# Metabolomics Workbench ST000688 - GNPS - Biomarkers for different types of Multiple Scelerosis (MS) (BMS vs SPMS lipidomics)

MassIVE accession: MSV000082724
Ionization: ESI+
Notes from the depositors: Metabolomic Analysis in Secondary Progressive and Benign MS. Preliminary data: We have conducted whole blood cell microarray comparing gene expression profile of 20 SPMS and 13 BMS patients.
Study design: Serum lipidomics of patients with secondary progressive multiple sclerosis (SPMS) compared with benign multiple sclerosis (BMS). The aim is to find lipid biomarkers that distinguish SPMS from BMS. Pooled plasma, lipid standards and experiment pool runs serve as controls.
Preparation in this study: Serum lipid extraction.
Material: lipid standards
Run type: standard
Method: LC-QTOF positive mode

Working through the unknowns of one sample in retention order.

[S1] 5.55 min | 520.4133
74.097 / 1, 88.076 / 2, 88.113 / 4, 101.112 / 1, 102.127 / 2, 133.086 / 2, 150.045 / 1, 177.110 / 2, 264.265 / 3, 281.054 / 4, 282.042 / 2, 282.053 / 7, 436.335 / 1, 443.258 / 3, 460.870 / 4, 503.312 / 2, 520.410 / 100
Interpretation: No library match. Formula: undetermined. Low-mass fragments fit 102.127 C6H16N+, 88.113 C5H14N+, 88.076 C4H10NO+, 74.097 C4H12N+.

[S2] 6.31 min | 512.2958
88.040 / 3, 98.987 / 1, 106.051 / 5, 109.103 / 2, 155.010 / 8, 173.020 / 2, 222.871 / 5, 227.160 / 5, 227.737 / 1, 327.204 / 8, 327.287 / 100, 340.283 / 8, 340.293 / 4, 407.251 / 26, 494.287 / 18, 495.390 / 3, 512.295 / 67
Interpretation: A weak lead: LPS 17:0, C23H46NO9P, [M+H]+. Estimated probability 0.69.
Peak assignments: 106.051 C3H8NO3+; 155.010 C3H8O5P+; 327.287 C20H39O3+ (loss of C3H8NO6P); 340.283 C20H38NO3+ (loss of C3H9O6P); 494.287 C23H45NO8P+ (loss of H2O); 512.295 precursor

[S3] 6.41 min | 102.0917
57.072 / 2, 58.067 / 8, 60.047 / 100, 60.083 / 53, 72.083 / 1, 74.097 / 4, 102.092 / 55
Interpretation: Tentative composition C5H12NO+.

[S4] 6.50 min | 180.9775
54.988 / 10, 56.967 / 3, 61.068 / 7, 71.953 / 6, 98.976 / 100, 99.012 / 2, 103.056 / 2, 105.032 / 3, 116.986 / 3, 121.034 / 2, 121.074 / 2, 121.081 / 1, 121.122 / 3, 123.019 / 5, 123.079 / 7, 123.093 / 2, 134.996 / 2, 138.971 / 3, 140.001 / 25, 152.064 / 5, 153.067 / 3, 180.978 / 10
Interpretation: Reads as inorganic or metal-containing ion. Estimated probability 0.80.

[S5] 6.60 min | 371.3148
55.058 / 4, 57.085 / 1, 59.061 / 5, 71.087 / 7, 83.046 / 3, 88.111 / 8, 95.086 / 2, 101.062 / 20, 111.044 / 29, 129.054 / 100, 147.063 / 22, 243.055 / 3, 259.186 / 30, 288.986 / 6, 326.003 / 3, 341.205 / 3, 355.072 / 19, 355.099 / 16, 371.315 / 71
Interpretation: [M+H]+ of C22H42O4; best candidate, uncertain: Di(2-ethylhexyl) adipate, CCCCC(CC)COC(=O)CCCCC(=O)OCC(CC)CCCC. Class: Fatty Acyls. This scan alone may not settle the call. Estimated probability 0.65.
Peak assignments: 111.044 C6H7O2+; 129.054 C6H9O3+; 147.063 C6H11O4+; 371.315 precursor
Structure candidates for C22H42O4 [M+H]+, most likely first: Di(2-ethylhexyl) adipate, CCCCC(CC)COC(=O)CCCCC(=O)OCC(CC)CCCC 65%; Dioctyl adipate, CCCCCCCCOC(=O)CCCCC(=O)OCCCCCCCC 9%; not listed 26%

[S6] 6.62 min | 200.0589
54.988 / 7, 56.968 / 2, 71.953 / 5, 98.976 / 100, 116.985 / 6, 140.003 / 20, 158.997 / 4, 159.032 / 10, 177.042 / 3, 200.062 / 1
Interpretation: Probably not a sample metabolite as such: calcium adduct ion, CaC7H14NO3+. Estimated probability 0.58.

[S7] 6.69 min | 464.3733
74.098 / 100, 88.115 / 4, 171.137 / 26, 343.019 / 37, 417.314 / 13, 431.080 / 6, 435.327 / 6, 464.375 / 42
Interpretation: Tentative composition C28H50NO4+. Class: Steroids and steroid derivatives. This scan alone may not settle the call. Estimated probability 0.72.
Peak assignments: 74.098 C4H12N+; 171.137 C10H19O2+; 464.375 precursor

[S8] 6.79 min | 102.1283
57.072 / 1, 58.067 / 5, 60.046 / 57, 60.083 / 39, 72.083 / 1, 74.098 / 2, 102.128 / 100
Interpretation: Tentative composition C6H16N+.

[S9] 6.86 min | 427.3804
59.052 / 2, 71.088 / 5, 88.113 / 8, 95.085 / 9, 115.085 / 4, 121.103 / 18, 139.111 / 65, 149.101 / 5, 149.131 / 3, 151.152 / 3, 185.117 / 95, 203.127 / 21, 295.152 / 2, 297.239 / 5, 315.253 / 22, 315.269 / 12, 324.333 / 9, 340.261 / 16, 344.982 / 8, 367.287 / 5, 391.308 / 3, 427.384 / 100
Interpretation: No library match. Candidate ion formulas, none certain: C26H51O4+ (score 0.44, explains 53%). Low-mass fragments fit 95.085 C7H11+, 88.113 C5H14N+.

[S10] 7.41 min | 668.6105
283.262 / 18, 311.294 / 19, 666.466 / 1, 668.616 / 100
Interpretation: Tentative composition C41H82NO5+. Estimated probability 0.72.
Peak assignments: 283.262 C18H35O2+; 311.294 C20H39O2+; 668.616 precursor

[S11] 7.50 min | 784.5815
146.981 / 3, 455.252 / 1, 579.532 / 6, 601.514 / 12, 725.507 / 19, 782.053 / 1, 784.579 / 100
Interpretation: Tentative composition C42H84NNaO8P+. Class: Glycerophospholipids. Estimated probability 0.63.
Peak assignments: 146.981 C2H5NaO4P+; 725.507 C39H75NaO8P+ (loss of C3H9N); 784.579 precursor

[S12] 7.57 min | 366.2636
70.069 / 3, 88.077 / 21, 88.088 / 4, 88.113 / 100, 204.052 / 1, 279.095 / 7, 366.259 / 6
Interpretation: Tentative composition C21H36NO4+. This scan alone may not settle the call.

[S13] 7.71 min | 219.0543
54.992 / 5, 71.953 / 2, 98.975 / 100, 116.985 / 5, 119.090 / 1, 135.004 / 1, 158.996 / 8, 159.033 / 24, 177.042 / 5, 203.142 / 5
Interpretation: Reads as metal adduct ion. Estimated probability 0.60.

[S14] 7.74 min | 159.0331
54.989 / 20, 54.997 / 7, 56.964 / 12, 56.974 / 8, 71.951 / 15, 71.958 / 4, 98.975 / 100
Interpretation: Reads as inorganic or metal-containing ion. Estimated probability 0.80.

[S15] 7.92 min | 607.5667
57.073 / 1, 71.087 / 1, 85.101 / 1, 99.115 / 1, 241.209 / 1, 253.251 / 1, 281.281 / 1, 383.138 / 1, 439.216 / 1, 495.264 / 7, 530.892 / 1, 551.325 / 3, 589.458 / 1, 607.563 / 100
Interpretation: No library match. Formula: undetermined. Low-mass fragments fit 99.115 C7H15+, 85.101 C6H13+.

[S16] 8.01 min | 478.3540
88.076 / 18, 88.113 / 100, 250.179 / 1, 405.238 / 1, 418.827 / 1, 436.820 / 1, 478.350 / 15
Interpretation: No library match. Candidate ion formulas, none certain: C28H48NO5+ (score 0.31, explains 83%). Low-mass fragments fit 88.113 C5H14N+, 88.076 C4H10NO+.

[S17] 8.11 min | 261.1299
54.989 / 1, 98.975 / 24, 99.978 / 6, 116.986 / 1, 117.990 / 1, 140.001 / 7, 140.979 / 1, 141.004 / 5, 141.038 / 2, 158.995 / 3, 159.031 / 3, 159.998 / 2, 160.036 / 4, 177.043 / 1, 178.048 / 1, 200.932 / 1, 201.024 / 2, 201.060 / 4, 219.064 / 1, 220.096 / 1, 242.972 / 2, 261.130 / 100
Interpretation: Probably not a sample metabolite as such: calcium adduct ion, CaC10H25N2OS+. Estimated probability 0.51.

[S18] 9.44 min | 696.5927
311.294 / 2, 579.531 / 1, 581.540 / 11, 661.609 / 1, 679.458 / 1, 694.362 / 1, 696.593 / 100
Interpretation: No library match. Candidate ion formulas, none certain: C45H78NO4+ (score 0.30, explains 70%).

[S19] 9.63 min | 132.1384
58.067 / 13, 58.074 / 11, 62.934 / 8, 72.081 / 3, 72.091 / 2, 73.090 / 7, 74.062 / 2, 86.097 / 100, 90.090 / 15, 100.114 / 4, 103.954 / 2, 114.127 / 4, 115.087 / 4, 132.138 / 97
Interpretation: C7H18NO+; most likely C7H17NO as [M+H]+. No structure assigned. Class: Organonitrogen compounds. Estimated probability 0.89.
Peak assignments: 86.097 C5H12N+ (loss of C2H6O); 90.090 C4H12NO+ (loss of C3H6); 132.138 precursor

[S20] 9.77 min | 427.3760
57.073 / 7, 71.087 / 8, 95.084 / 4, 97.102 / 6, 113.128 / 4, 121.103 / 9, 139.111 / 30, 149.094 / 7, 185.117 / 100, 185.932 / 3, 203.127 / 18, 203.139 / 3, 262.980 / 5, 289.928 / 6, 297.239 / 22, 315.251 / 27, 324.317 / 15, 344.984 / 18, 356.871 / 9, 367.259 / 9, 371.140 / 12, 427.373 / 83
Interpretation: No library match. Candidate ion formulas, none certain: C26H51O4+ (score 0.56, explains 47%). The first would be C26H50O4 as [M+H]+. If C26H51O4+: fragments: 315.251 C18H35O4+, 297.239 C18H33O3+, 203.127 C10H19O4+, 185.117 C10H17O3+, 139.111 C9H15O+, 97.102 C7H13+.

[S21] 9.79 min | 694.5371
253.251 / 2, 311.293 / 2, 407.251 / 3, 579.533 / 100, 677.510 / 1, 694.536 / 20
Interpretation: Ion formula C37H77NO8P+; adduct and structure open.

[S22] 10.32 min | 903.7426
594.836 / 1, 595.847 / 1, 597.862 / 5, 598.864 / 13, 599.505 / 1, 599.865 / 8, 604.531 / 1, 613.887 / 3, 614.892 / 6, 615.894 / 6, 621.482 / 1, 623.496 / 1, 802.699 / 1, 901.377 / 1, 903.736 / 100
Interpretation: Tentative composition C57H100NaO6+.
